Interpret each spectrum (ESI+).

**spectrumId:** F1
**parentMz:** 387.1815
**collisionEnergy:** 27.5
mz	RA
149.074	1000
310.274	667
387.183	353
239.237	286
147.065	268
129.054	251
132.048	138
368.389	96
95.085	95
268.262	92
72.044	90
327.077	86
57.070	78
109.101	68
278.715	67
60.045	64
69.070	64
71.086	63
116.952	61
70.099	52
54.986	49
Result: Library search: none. Formula: undetermined. Small ions: 129.054 C6H9O3+, 109.101 C8H13+, 95.085 C7H11+, 72.044 C3H6NO+, 71.086 C5H11+, 69.070 C5H9+, 60.045 C2H6NO+. tR 527 s.

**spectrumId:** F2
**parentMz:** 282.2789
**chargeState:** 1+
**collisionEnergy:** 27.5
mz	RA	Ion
282.278	1000	C18H36NO+ (precursor)
97.101	383	C7H13+
247.242	338	C18H31+ (H2O + NH3 lost)
83.085	289	C6H11+
111.116	253	C8H15+
95.085	228	C7H11+
265.253	219	C18H33O+ (NH3 lost)
69.070	196	C5H9+
81.070	191	C6H9+
135.116	191	C10H15+
114.091	172	C6H12NO+
121.101	165	C9H13+
109.101	164	C8H13+
57.070	162	C4H9+
111.080	156	C7H11O+
163.148	146
71.086	145	C5H11+
149.132	141	C11H17+
100.076	84	C5H10NO+
240.049	80
107.086	69	C8H11+
128.107	64	C7H14NO+
Result: A weak lead: FA 18:1 amide, C18H35NO, [M+H]+. Confidence 0.61. tR 519 s.

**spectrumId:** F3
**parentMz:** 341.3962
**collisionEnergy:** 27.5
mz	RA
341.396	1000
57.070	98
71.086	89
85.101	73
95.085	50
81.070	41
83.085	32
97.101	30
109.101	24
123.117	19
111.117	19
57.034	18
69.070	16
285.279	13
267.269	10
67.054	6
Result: Tentative composition C23H50N+. What was isolated is the M+1 isotope of that ion. Confidence 0.80. The spectrum may be mixed. tR 472 s.

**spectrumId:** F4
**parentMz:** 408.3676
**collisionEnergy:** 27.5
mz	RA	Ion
81.018	1000	CH5O4+
250.177	768
89.060	419
94.026	382
195.122	193	C8H19O5+
133.086	192
266.172	186
178.120	125
164.104	122
150.089	121
206.151	118
192.135	92
108.042	77
248.161	75
221.175	74	C11H25O4+
236.161	72
136.073	71
71.086	70	C5H11+
122.057	68
113.008	59
57.070	55	C4H9+
85.101	52	C6H13+
Result: Tentatively 2-[2-[2-(2-tetradecoxyethoxy)ethoxy]ethoxy]ethanol, CCCCCCCCCCCCCCOCCOCCOCCOCCO or a related isomer (C22H46O5, [M+NH4]+). Confidence 0.51. The spectrum may be mixed. tR 500 s.
Possible structures for C22H46O5 [M+NH4]+ (probability): 2-[2-[2-(2-tetradecoxyethoxy)ethoxy]ethoxy]ethanol, CCCCCCCCCCCCCCOCCOCCOCCOCCO, p=0.41; something else, p=0.59

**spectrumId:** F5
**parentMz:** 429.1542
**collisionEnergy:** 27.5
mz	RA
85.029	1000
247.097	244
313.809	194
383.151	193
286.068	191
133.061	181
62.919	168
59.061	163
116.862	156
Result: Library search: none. Candidate ion formulas, none certain: C24H21N4O4+ 0.23. Small ions: 85.029 C4H5O2+. tR 503 s.

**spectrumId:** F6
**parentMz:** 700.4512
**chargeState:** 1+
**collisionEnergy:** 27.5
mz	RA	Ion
517.386	1000
641.373	284
146.981	79	C2H5NaO4P+
86.096	75	C5H12N+
184.073	73
133.086	42
Result: Likely the lipid PC 27:1;O (C35H68NO9P, [M+Na]+). Confidence 0.87. tR 497 s.

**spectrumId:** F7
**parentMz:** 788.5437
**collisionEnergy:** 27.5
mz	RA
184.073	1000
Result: Tentatively CCCCCCCCCCCCCC(=O)OC(COC(=O)CCCCCCC1C(O)CC(O)C1C=CC(O)CCCCC)COP(=O)([O-])OCC[N+](C)(C)C or a related isomer (C42H80NO11P, [M+H-H2O]+). Likely class: Glycerophospholipids. Confidence 0.51. tR 523 s.

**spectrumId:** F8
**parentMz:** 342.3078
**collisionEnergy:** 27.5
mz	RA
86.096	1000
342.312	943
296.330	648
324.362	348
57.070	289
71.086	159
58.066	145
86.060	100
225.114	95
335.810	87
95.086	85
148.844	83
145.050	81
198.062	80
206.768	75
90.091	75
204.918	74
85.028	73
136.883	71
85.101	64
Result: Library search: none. Formula: undetermined. Small ions: 95.086 C7H11+, 90.091 C4H12NO+, 86.096 C5H12N+, 86.060 C4H8NO+, 85.101 C6H13+, 85.028 C4H5O2+, 71.086 C5H11+, 58.066 C3H8N+, 57.070 C4H9+. The spectrum may be mixed. tR 477 s.

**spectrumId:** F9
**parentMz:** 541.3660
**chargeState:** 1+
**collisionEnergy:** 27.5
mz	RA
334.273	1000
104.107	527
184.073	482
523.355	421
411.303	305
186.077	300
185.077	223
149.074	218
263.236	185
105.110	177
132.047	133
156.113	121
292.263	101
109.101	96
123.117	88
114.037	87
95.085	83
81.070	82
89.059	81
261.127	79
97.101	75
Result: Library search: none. Formula: undetermined. Neutral losses: H2O to 523.355. Small ions: 156.113 C7H14N3O+, 123.117 C9H15+, 109.101 C8H13+, 104.107 C5H14NO+, 97.101 C7H13+, 95.085 C7H11+, 89.059 C4H9O2+, 81.070 C6H9+. tR 500 s.

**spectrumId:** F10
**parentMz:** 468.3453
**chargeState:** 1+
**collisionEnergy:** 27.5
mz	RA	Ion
75.044	1000	C3H7O2+
62.060	988	C2H8NO+
89.060	481
133.086	389
71.086	372	C5H11+
98.984	310	H4O4P+
85.101	163	C6H13+
425.303	150	C21H46O6P+ (C2H5N lost)
283.175	125
85.028	122	C4H5O2+
155.010	121	C3H8O5P+
123.117	103	C9H15+
57.070	97	C4H9+
253.761	92
109.102	86	C8H13+
177.112	86
270.753	83
127.005	82
101.060	81	C5H9O2+
201.093	80
212.006	80
128.852	79
Result: A weak lead: LPE O-18:0, C23H50NO6P, [M+H]+. Confidence 0.56. tR 523 s.

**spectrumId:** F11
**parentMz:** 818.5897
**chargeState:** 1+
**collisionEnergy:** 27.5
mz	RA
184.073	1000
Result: Likely the lipid PC 36:2;O2 (C44H84NO10P, [M+H]+). Confidence 0.82. tR 525 s.

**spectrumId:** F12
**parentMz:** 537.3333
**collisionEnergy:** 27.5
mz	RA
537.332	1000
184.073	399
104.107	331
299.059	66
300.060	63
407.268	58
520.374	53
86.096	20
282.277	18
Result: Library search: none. Formula: undetermined. Small ions: 104.107 C5H14NO+, 86.096 C5H12N+. tR 495 s.

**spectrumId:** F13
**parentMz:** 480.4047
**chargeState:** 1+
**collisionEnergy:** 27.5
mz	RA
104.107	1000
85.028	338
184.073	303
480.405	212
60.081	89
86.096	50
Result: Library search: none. Formula: undetermined. Small ions: 104.107 C5H14NO+, 86.096 C5H12N+, 85.028 C4H5O2+, 60.081 C3H10N+. The spectrum may be mixed. tR 490 s.

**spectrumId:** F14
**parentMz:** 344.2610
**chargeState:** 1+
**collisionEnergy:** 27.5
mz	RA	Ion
344.261	1000	C19H38NO2S+ (precursor)
240.268	401	C16H34N+
298.257	296	C18H36NS+ (CH2O2 lost)
327.234	169	C19H35O2S+ (NH3 lost)
89.060	169
95.086	168	C7H11+
83.085	161	C6H11+
109.101	130	C8H13+
284.294	105	C18H38NO+ (COS lost)
76.021	102	C2H6NS+
133.086	99
134.071	95
97.101	94	C7H13+
69.070	81	C5H9+
81.070	58	C6H9+
87.026	57	C4H7S+
123.116	56	C9H15+
255.213	37	C16H31S+ (C3H7NO2 lost)
58.995	29	C2H3S+
88.039	28	C3H6NO2+
57.070	28	C4H9+
88.075	26	C4H10NO+
Result: C19H38NO2S+; most likely C19H37NO2S as [M+H]+. No structure assigned. Likely class: Carboxylic acids and derivatives. Confidence 0.87. tR 503 s.
Possible structures for C19H37NO2S [M+H]+ (probability): CCCCCCCCCCCCCCCC1NC(C(=O)O)CS1 (in silico), p=0.22; something else, p=0.78

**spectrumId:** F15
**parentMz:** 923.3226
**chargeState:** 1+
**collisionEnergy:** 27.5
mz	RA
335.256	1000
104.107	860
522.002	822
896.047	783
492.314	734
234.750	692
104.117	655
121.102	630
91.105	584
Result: Tentative composition C53H58KO8P2+. This ion alone may not settle the call. tR 498 s.

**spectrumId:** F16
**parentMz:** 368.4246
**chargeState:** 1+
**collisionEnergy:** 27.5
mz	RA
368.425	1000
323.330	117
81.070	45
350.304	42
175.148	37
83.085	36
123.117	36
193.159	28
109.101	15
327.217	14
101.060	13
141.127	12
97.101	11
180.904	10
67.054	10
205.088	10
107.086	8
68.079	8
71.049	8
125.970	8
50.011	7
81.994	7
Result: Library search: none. Formula: undetermined. Small ions: 141.127 C9H17O+, 123.117 C9H15+, 109.101 C8H13+, 107.086 C8H11+, 101.060 C5H9O2+, 97.101 C7H13+, 83.085 C6H11+, 81.070 C6H9+, 71.049 C4H7O+, 67.054 C5H7+. tR 502 s.

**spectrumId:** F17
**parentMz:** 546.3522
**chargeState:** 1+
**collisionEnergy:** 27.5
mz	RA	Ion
104.107	1000	C5H14NO+
487.279	963	C23H45NaO7P+ (C3H9N lost)
146.982	161	C2H5NaO4P+
86.096	123	C5H12N+
341.304	98	C21H41O3+
546.349	79	C26H54NNaO7P+ (precursor)
Result: C26H54NNaO7P+; most likely C26H54NO7P as [M+Na]+. No structure assigned. Likely class: Glycerophospholipids. Confidence 0.97. tR 505 s.

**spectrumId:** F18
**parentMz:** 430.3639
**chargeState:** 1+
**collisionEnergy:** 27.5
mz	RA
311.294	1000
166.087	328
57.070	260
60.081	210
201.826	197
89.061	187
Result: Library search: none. Candidate ion formulas, none certain: C23H48N3O4+ 0.09. Small ions: 166.087 C9H12NO2+, 60.081 C3H10N+, 57.070 C4H9+. tR 525 s.

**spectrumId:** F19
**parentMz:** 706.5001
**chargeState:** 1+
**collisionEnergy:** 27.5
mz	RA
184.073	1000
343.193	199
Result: A weak lead: PS O-31:1, C37H72NO9P, [M+H]+. Confidence 0.59. tR 511 s.

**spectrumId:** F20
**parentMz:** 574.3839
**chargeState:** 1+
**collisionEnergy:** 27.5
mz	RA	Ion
146.981	1000	C2H5NaO4P+
515.309	831	C25H49NaO7P+ (C3H9N lost)
104.107	392	C5H14NO+
369.334	386	C23H45O3+
86.096	273	C5H12N+
574.383	67	C28H58NNaO7P+ (precursor)
Result: C28H58NNaO7P+; most likely C28H58NO7P as [M+Na]+. No structure assigned. Likely class: Glycerophospholipids. Confidence 0.87. tR 528 s.
Possible structures for C28H58NO7P [M+Na]+ (probability): CC(C)CCCCCCCCCCCCCC(C)CC(=O)OCC(O)COP(=O)([O-])OCC[N+](C)(C)C, p=0.25; CCCCCCCCCCCCCCCCOC(C)(C)C(COP(=O)([O-])OCC[N+](C)(C)C)OC(C)=O, p=0.08; something else, p=0.67

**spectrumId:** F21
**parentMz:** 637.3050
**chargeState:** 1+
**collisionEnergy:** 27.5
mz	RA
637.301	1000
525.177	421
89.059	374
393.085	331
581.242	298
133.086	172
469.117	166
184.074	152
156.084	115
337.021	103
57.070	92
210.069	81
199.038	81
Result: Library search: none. Formula: undetermined. Neutral losses: C4H8 to 581.242. Small ions: 133.086 C6H13O3+, 89.059 C4H9O2+, 57.070 C4H9+. tR 482 s.

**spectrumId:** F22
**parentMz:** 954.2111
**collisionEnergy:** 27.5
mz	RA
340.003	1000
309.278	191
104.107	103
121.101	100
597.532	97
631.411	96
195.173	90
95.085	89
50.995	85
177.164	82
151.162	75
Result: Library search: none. Formula: undetermined. Small ions: 121.101 C9H13+, 104.107 C5H14NO+, 95.085 C7H11+. tR 496 s.

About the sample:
Mass spectrometer: Thermo Q Exactive Orbitrap
Study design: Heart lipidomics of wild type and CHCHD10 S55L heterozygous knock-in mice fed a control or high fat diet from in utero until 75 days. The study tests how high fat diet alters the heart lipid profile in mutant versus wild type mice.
Run type: pooled QC
Method: positive mode
This injection: material: Heart; treatment: Control Diet; sample source: Heart
Study: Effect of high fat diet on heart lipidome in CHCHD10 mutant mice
